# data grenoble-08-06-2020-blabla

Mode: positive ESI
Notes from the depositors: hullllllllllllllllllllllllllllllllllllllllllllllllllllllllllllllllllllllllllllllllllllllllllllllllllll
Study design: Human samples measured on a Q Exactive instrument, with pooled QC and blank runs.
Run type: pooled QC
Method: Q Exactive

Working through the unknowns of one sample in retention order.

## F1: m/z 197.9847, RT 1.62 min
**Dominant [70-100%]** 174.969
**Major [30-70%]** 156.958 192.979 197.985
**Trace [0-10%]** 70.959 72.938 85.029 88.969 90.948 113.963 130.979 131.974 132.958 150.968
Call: Reads as inorganic or metal-containing ion. Confidence 0.80.

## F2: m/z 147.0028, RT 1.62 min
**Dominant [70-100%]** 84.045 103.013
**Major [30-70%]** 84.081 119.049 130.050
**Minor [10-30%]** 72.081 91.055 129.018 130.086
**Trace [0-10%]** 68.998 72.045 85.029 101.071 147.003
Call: Losses from the precursor: CO2 to 103.013. No confident formula. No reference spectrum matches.

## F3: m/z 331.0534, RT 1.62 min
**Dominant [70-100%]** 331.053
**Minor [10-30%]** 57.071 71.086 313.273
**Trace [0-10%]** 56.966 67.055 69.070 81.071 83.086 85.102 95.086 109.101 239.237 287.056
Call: Ion formula C10H16KN2O8+; adduct and structure open. Class: Carboxylic acids and derivatives. Another ion of the same compound would help confirm this. Confidence 0.96.
Annotated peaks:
  m/z 57.071 C4H9+
  m/z 67.055 C5H7+
  m/z 69.070 C5H9+
  m/z 71.086 C5H11+
  m/z 81.071 C6H9+
  m/z 83.086 C6H11+
  m/z 85.102 C6H13+
  m/z 95.086 C7H11+
  m/z 109.101 C8H13+
  m/z 331.053 C10H16KN2O8+ precursor

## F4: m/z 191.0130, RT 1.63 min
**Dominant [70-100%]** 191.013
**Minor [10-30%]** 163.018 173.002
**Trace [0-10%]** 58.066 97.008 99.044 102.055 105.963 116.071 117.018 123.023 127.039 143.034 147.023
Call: C5H7N2O4S+; most likely C5H6N2O4S as [M+H]+. No structure assigned. Confidence 0.72.
Annotated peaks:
  m/z 99.044 C5H7O2+
  m/z 117.018 C4H5O4+
  m/z 147.023 C4H7N2O2S+
  m/z 163.018 C4H7N2O3S+
  m/z 173.002 C5H5N2O3S+
  m/z 191.013 C5H7N2O4S+ precursor

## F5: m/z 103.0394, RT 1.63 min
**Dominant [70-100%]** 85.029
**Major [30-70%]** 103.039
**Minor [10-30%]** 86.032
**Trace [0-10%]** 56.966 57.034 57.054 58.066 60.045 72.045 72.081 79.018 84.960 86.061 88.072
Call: Best ion formula, uncertain: C4H7O3+. Confidence 0.58.
Annotated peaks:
  m/z 85.029 C4H5O2+
  m/z 103.039 C4H7O3+ precursor

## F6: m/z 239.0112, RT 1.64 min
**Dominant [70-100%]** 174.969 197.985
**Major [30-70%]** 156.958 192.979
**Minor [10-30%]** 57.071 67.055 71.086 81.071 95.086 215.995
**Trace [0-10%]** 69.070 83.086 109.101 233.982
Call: No confident formula. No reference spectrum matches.

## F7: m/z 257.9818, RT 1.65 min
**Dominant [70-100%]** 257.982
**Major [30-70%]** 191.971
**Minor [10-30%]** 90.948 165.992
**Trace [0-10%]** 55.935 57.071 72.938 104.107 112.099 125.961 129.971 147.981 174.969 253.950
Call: Reads as inorganic or metal-containing ion. Confidence 0.80.

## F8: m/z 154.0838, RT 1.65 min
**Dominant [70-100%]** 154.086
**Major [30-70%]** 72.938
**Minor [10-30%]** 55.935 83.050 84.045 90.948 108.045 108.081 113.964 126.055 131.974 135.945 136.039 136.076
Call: Ion formula C6H13NNaO2+; adduct and structure open. Another ion of the same compound would help confirm this.

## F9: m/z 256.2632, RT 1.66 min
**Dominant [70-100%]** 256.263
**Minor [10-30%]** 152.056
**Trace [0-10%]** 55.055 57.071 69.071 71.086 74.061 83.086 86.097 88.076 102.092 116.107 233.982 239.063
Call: Ion formula C16H34NO+; adduct and structure open. Confidence 0.99.
Annotated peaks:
  m/z 55.055 C4H7+
  m/z 57.071 C4H9+
  m/z 69.071 C5H9+
  m/z 71.086 C5H11+
  m/z 74.061 C3H8NO+
  m/z 83.086 C6H11+
  m/z 86.097 C5H12N+
  m/z 88.076 C4H10NO+
  m/z 102.092 C5H12NO+
  m/z 116.107 C6H14NO+
  m/z 256.263 C16H34NO+ precursor

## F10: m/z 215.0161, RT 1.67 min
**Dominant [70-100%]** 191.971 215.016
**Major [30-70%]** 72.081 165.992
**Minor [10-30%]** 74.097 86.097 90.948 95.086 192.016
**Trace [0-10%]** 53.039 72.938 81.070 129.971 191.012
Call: No confident formula. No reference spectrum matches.

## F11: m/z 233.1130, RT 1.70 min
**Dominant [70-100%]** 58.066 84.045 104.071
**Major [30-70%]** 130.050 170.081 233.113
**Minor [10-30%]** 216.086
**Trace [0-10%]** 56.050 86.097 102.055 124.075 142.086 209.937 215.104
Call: [M+H]+ of C9H16N2O5, probably gamma-Glutamyl-2-aminobutyric acid, CCC(NC(=O)CCC(N)C(=O)O)C(=O)O. Class: Carboxylic acids and derivatives. Confidence 0.83.
Possible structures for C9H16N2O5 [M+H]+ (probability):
  gamma-Glutamyl-2-aminobutyric acid, CCC(NC(=O)CCC(N)C(=O)O)C(=O)O (83%)
  other (17%)
Annotated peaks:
  m/z 58.066 C3H8N+
  m/z 84.045 C4H6NO+
  m/z 104.071 C4H10NO2+
  m/z 130.050 C5H8NO3+
  m/z 142.086 C7H12NO2+
  m/z 170.081 C8H12NO3+
  m/z 216.086 C9H14NO5+
  m/z 233.113 C9H17N2O5+ precursor

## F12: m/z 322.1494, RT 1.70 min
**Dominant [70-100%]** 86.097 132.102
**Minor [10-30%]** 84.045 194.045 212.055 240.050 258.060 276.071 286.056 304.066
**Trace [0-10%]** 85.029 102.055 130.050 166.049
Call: C13H24NO8+; most likely C13H23NO8 as [M+H]+. No structure assigned. Confidence 0.77.
Annotated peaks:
  m/z 84.045 C4H6NO+
  m/z 85.029 C4H5O2+
  m/z 86.097 C5H12N+
  m/z 102.055 C4H8NO2+
  m/z 130.050 C5H8NO3+
  m/z 132.102 C6H14NO2+
  m/z 166.049 C8H8NO3+

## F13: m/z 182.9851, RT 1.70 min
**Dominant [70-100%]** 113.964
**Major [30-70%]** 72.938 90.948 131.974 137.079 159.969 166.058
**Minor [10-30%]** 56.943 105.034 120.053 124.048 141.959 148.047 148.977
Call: Reads as inorganic or metal-containing ion. This scan alone may not settle the call. Confidence 0.78.

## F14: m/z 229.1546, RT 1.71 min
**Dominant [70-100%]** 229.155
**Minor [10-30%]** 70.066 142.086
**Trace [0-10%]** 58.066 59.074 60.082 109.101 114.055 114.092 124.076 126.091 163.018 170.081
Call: [M]+ of C11H21N2O3, probably Tmap, CC(C(=O)N1CCCC1C(=O)[O-])[N+](C)(C)C. Class: Carboxylic acids and derivatives. Confidence 0.70.
Possible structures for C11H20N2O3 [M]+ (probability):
  Tmap, CC(C(=O)N1CCCC1C(=O)[O-])[N+](C)(C)C (70%)
  other (30%)
Annotated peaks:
  m/z 58.066 C3H8N+
  m/z 60.082 C3H10N+ protonated trimethylamine
  m/z 70.066 C4H8N+ pyrrolinium (proline/pyrrolidine immonium)
  m/z 114.055 C5H8NO2+
  m/z 124.076 C7H10NO+
  m/z 142.086 C7H12NO2+
  m/z 170.081 C8H12NO3+
  m/z 229.155 C11H21N2O3+ precursor

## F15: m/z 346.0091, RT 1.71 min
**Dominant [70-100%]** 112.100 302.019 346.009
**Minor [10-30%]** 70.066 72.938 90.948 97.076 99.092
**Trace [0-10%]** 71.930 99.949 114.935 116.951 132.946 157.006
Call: Reads as iron adduct ion (FeC10H14N2O8+). Confidence 0.67.

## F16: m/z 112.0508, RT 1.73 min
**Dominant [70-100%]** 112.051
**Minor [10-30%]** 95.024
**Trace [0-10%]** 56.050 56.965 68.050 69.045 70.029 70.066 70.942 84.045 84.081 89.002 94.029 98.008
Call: C4H6N3O+; most likely C4H5N3O as [M+H]+. No structure assigned.

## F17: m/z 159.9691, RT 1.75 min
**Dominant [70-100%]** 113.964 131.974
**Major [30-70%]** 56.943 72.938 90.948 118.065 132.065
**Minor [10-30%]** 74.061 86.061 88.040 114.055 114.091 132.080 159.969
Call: Reads as inorganic or metal-containing ion. Confidence 0.80.

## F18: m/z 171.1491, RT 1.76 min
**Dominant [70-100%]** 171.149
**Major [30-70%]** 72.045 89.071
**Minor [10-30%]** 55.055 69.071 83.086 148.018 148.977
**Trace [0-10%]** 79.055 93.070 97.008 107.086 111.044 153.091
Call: C9H19N2O+; most likely C9H18N2O as [M+H]+. No structure assigned. Confidence 0.88.
Possible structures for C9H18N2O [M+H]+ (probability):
  3-Cyclohexyl-1,1-dimethylurea, CN(C)C(=O)NC1CCCCC1 (47%)
  other (53%)
Annotated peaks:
  m/z 55.055 C4H7+
  m/z 69.071 C5H9+
  m/z 72.045 C3H6NO+
  m/z 79.055 C6H7+
  m/z 83.086 C6H11+
  m/z 89.071 C3H9N2O+
  m/z 93.070 C7H9+
  m/z 107.086 C8H11+
  m/z 171.149 C9H19N2O+ precursor

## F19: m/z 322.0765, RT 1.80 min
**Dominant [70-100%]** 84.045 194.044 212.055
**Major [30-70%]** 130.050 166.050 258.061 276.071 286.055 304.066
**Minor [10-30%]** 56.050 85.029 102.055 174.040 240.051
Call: C11H16NO10+; most likely C11H15NO10 as [M+H]+. No structure assigned.

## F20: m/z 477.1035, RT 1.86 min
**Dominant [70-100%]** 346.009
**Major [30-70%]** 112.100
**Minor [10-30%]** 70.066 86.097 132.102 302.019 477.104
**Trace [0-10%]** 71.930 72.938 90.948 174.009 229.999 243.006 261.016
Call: Reads as iron adduct ion (FeC16H27N3O10+). Confidence 0.51.

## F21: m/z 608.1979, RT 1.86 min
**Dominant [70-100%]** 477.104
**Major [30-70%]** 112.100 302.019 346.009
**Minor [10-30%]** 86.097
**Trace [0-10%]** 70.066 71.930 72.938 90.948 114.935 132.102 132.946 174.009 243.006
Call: Small ions: 86.097 C5H12N+, 70.066 C4H8N+. No confident formula. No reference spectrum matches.

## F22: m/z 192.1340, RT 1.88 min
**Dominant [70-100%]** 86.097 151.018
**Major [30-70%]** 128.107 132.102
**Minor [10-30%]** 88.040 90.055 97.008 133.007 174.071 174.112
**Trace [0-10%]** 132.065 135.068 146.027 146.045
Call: Ion formula C7H18N3O3+; adduct and structure open. Class: Carboxylic acids and derivatives. This scan alone may not settle the call. Confidence 0.96.
Possible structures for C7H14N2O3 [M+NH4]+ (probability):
  CC(C)CC(NC(N)=O)C(=O)O (15%)
  other (85%)
Annotated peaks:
  m/z 86.097 C5H12N+
  m/z 88.040 C3H6NO2+
  m/z 90.055 C3H8NO2+
  m/z 132.065 C5H10NO3+
  m/z 132.102 C6H14NO2+

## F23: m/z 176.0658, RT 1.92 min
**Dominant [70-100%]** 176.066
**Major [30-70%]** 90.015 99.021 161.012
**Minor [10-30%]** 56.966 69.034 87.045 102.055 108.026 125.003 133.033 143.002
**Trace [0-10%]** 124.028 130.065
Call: Small ions: 102.055 C4H8NO2+. No confident formula. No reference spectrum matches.

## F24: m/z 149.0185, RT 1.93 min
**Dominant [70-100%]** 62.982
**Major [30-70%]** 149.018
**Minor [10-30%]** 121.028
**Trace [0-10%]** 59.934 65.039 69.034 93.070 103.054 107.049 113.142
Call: Reads as inorganic or metal-containing ion. This scan alone may not settle the call. Confidence 0.78.

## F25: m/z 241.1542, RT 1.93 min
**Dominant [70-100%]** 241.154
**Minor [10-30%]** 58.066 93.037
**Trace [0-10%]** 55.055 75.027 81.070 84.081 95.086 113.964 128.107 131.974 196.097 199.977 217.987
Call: Best ion formula, uncertain: C12H21N2O3+. This spectrum alone may not be enough to confirm it.

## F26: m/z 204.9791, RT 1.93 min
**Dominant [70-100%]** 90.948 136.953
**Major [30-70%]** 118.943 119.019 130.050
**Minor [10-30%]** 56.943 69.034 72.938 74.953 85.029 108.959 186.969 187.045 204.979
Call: Reads as inorganic or metal-containing ion. Confidence 0.80.

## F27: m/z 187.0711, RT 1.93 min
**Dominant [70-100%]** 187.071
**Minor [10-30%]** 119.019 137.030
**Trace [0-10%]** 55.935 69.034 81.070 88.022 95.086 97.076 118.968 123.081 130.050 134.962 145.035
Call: Best ion formula, uncertain: C7H11N2O4+. This spectrum alone may not be enough to confirm it.

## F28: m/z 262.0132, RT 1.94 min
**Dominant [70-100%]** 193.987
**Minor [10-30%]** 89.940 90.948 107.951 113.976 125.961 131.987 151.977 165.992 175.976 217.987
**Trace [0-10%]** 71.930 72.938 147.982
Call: Reads as inorganic or metal-containing ion. Confidence 0.80.

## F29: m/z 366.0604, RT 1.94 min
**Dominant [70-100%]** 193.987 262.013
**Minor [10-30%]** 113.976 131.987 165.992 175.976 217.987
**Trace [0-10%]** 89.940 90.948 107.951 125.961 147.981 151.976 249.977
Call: Reads as inorganic or metal-containing ion. Confidence 0.80.
